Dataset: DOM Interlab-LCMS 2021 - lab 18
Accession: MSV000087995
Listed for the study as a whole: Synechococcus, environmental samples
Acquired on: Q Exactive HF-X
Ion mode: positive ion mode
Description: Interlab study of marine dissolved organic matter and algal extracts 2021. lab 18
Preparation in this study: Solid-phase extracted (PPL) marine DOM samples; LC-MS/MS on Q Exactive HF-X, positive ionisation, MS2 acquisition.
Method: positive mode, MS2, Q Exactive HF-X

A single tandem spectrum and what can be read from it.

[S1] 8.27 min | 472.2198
mass=83.0496, height=558 <C5H7O+>
mass=107.0859, height=524 <C8H11+>
mass=109.0652, height=558 <C7H9O+>
mass=119.0858, height=620 <C9H11+>
mass=159.0804, height=563 <C11H11O+>
mass=167.0701, height=538 <C9H11O3+>
mass=175.0756, height=584 <C11H11O2+>
mass=203.1067, height=521 <C13H15O2+>
mass=213.0910, height=560 <C14H13O2+>
mass=231.1015, height=597 <C14H15O3+>
mass=243.1017, height=521 <C15H15O3+>
mass=245.1174, height=522 <C15H17O3+>
mass=283.1333, height=593
mass=295.1331, height=543 <C19H19O3+ (loss of C3H15NO7)>
mass=345.1324, height=557 <C19H21O6+ (loss of C3H13NO4)>
mass=377.1595, height=567 <C20H25O7+ (loss of C2H9NO3)>
mass=405.1543, height=534 <C21H25O8+ (loss of CH9NO2)>
mass=423.1661, height=999 <C21H27O9+ (loss of CH7NO)>
Assignment: Ion formula probably C22H34NO10+. (p = 0.54)
